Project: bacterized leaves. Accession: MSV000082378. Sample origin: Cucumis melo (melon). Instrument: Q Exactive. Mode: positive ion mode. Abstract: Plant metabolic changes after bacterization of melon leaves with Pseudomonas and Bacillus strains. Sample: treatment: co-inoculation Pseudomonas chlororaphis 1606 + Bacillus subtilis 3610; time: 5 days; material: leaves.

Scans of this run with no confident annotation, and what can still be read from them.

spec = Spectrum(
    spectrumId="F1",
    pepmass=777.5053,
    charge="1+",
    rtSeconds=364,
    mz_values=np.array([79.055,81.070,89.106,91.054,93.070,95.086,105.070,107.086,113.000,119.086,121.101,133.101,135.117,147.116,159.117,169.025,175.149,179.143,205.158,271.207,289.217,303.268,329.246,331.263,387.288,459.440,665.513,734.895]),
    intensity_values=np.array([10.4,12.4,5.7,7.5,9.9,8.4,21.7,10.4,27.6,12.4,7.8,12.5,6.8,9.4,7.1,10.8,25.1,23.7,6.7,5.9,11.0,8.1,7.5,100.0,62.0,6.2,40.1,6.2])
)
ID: By mass alone: 169.025 C6H5N2O4+, 133.101 C10H13+, 119.086 C9H11+, 107.086 C8H11+, 105.070 C8H9+, 93.070 C7H9+, 81.070 C6H9+, 79.055 C6H7+.

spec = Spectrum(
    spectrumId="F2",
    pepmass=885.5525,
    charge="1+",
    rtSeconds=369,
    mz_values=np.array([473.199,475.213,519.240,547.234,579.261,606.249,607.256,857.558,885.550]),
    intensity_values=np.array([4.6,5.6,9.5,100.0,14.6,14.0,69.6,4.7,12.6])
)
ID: Tentatively Pheophytin-b, C=Cc1c(C)c2cc3nc(c4c5[nH]c(cc6nc(cc1[nH]2)C(C=O)=C6CC)c(C)c5C(=O)C4C(=O)OC)C(CCC(=O)OCC=C(C)CCCC(C)CCCC(C)CCCC(C)C)C3C or a related isomer (C55H72N4O6, [M+H]+). Class: Tetrapyrroles and derivatives. Estimated probability 0.67.
Possible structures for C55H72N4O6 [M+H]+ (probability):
0.67 Pheophytin-b, C=Cc1c(C)c2cc3nc(c4c5[nH]c(cc6nc(cc1[nH]2)C(C=O)=C6CC)c(C)c5C(=O)C4C(=O)OC)C(CCC(=O)OCC=C(C)CCCC(C)CCCC(C)CCCC(C)C)C3C
0.33 something else

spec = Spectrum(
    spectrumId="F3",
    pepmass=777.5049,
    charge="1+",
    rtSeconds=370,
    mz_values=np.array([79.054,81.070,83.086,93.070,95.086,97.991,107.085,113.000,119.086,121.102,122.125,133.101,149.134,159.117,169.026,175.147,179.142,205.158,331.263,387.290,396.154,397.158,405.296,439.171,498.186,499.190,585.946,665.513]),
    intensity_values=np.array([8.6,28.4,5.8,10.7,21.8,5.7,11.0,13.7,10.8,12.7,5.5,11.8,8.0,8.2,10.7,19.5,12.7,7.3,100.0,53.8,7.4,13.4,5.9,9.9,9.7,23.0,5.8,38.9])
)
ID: By mass alone: 133.101 C10H13+, 121.102 C9H13+, 119.086 C9H11+, 107.085 C8H11+, 95.086 C7H11+, 93.070 C7H9+, 81.070 C6H9+, 79.054 C6H7+.

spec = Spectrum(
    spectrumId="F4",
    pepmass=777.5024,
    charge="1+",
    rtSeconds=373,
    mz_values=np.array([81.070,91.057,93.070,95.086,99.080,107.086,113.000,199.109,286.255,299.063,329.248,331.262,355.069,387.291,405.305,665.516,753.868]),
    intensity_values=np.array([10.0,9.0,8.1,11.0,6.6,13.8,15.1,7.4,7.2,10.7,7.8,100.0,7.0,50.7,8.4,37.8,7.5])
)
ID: By mass alone: 107.086 C8H11+, 99.080 C6H11O+, 95.086 C7H11+, 93.070 C7H9+, 81.070 C6H9+.

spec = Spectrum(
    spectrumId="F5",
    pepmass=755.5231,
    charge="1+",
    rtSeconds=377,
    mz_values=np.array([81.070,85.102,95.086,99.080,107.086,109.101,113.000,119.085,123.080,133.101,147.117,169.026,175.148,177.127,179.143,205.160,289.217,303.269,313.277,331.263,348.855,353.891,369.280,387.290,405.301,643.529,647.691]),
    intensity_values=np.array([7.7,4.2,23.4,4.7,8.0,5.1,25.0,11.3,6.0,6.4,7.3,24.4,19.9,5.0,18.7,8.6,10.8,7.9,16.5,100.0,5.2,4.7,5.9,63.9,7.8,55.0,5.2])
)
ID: By mass alone: 147.117 C11H15+, 133.101 C10H13+, 119.085 C9H11+, 109.101 C8H13+, 107.086 C8H11+, 95.086 C7H11+, 81.070 C6H9+.

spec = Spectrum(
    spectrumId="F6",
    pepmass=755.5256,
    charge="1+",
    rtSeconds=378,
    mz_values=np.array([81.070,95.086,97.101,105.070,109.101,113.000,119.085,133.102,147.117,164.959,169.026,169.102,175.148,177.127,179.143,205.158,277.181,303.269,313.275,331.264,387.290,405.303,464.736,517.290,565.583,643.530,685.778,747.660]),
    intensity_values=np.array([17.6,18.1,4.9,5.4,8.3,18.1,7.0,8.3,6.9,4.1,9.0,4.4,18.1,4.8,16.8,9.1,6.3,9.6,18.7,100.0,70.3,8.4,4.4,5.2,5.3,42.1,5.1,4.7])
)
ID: Formula candidates: C41H77N2O6P2+ (97% of fragment height). By mass alone: 147.117 C11H15+, 133.102 C10H13+, 119.085 C9H11+, 109.101 C8H13+, 105.070 C8H9+, 95.086 C7H11+, 81.070 C6H9+.

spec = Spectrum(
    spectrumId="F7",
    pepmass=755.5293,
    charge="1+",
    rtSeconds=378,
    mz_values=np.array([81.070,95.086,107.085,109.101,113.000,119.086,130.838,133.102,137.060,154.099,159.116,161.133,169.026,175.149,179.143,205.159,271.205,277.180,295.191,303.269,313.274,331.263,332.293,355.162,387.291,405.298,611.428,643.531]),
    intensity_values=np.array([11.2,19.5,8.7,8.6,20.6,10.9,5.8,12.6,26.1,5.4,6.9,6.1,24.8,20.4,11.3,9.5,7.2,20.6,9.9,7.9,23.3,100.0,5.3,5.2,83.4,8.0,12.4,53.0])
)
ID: By mass alone: 161.133 C12H17+, 159.116 C12H15+, 133.102 C10H13+, 119.086 C9H11+, 109.101 C8H13+, 95.086 C7H11+, 81.070 C6H9+.

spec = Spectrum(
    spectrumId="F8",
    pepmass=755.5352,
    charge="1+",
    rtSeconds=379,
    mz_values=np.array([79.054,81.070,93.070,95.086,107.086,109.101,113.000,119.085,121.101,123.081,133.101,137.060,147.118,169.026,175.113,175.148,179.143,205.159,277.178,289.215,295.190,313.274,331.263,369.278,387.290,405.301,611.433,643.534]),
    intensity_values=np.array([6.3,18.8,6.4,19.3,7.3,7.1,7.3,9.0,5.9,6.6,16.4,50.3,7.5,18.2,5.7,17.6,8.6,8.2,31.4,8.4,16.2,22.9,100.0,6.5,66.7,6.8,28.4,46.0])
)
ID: By mass alone: 147.118 C11H15+, 133.101 C10H13+, 123.081 C8H11O+, 119.085 C9H11+, 109.101 C8H13+, 107.086 C8H11+, 95.086 C7H11+, 81.070 C6H9+.
